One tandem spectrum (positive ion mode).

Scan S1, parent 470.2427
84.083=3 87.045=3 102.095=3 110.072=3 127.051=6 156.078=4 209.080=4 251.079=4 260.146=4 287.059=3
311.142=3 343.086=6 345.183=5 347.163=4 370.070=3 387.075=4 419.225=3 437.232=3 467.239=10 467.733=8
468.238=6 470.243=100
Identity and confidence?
By mass alone: 87.045 C4H7O2+, 84.083 C5H10N+. Commonly read as 84.083 (lysine or pipecolate immonium), though other structures fit. Retention time: 3.8 min.

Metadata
Sample origin: Rhinoceros unicornis
Acquired on: maXis
Study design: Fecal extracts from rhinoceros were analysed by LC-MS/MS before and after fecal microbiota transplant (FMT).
Run details: extract: methanol; method: maXis C18 UHPLC positive; material: feces
Study: SD Zoo - Rhino FMT - Maxis
